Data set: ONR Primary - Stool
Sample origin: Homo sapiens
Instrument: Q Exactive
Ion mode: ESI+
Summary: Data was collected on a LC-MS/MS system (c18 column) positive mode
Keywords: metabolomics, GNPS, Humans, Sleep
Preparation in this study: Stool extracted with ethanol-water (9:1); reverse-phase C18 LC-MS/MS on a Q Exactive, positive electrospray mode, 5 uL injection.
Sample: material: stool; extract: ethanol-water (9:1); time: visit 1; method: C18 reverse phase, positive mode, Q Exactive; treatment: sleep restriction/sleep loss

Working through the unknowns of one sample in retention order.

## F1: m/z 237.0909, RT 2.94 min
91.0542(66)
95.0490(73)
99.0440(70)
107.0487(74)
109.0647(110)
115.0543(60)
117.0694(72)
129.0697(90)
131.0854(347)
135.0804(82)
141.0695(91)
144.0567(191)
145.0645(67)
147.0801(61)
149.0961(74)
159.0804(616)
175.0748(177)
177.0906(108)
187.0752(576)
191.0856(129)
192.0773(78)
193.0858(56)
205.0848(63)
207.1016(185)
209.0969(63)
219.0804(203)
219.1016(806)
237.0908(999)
Assigned ions: 219.0804 C16H11O+, 187.0752 C12H11O2+. Ion C16H13O2+, likely [M+H]+ of C16H12O2; structure open.

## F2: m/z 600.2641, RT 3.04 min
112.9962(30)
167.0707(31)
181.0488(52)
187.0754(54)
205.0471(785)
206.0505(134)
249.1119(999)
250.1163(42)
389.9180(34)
Main product ions: 249.1119 C14H17O4+, 187.0754 C12H11O2+. [M+NH4]+ of C28H38O13; a weak lead is Lyoniresinol 9'-glucoside, COc1cc(C2c3c(cc(OC)c(O)c3OC)CC(CO)C2COC2OC(CO)C(O)C(O)C2O)cc(OC)c1O or something close to it. Likely class: Lignan glycosides. Confidence 0.53.
Chance of each structure for C28H38O13 [M+NH4]+: Lyoniresinol 9'-glucoside, COc1cc(C2c3c(cc(OC)c(O)c3OC)CC(CO)C2COC2OC(CO)C(O)C(O)C2O)cc(OC)c1O 0.53; COc1cc(C2c3c(cc(OC)c(OC)c3O)CC(COC3OC(CO)C(O)C(O)C3O)C2CO)cc(O)c1OC 0.05; COc1cc(C2c3cc(OC)c(OC4OC(CO)C(O)C(O)C4O)c(OC)c3CC(CO)C2CO)cc(OC)c1O 0.05; COc1cc(C2c3c(cc(OC)c(OC)c3O)CC(CO)C2COC2OC(CO)C(O)C(O)C2O)cc(OC)c1O 0.04; none of these 0.33

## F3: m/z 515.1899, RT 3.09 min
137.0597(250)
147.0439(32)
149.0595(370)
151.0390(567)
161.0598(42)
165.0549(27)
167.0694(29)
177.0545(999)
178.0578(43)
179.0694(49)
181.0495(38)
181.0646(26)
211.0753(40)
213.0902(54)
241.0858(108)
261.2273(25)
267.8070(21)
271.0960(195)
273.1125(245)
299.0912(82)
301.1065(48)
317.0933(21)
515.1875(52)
[M+H]+ of C27H30O10; a weak lead is COc1cc(C(CO)C(=O)c2ccc(OC(CO)C(O)c3ccc(O)c(OC)c3)c(OC)c2)ccc1O or something close to it. Confidence 0.50.
Chance of each structure for C27H30O10 [M+H]+: COc1cc(C(CO)C(=O)c2ccc(OC(CO)C(O)c3ccc(O)c(OC)c3)c(OC)c2)ccc1O 0.34; none of these 0.66

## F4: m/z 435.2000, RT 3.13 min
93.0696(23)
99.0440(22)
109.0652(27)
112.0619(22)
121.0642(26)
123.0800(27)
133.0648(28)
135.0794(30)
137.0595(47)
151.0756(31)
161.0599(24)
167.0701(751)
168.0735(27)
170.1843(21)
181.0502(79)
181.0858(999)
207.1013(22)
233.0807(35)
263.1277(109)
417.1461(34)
Peaks explained: 263.1277 C15H19O4+, 181.0858 C10H13O3+, 181.0502 C9H9O4+, 167.0701 C9H11O3+, 137.0595 C8H9O2+. Best ion formula, uncertain: C23H31O8+. Confidence 0.82.

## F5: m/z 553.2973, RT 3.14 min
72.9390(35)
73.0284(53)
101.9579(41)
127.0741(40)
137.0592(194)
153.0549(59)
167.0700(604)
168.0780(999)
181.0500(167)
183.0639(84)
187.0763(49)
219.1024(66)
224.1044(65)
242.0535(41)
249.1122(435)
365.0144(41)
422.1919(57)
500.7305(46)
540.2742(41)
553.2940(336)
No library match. No formula scored well. Low-mass fragments fit 153.0549 C8H9O3+, 73.0284 C3H5O2+.

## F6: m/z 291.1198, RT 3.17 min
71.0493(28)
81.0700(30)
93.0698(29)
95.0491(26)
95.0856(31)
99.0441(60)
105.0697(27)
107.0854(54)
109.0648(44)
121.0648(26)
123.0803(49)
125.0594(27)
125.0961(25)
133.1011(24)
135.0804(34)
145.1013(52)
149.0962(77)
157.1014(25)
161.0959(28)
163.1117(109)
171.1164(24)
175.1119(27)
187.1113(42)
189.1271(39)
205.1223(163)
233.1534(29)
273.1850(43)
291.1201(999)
Fragment formulas: 205.1223 C13H17O2+, 163.1117 C11H15O+, 149.0962 C10H13O+. Ion C14H20NaO5+, likely [M+Na]+ of C14H20O5; structure open. Confidence 0.87.

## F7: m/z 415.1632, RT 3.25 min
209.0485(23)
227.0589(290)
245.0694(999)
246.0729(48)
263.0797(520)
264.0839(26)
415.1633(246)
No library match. Ranked ion formulas (unconfirmed): C16H33O8P2+ (score 0.11, explains 100%).

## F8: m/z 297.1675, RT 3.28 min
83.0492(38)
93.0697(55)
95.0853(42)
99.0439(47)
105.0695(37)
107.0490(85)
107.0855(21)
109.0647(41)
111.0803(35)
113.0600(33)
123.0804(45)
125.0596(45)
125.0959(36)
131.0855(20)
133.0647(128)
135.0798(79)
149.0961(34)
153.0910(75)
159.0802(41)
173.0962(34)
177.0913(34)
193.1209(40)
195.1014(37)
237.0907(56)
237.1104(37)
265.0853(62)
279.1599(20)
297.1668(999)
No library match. No formula scored well. Low-mass fragments fit 107.0490 C7H7O+, 99.0439 C5H7O2+, 95.0853 C7H11+, 93.0697 C7H9+, 83.0492 C5H7O+.
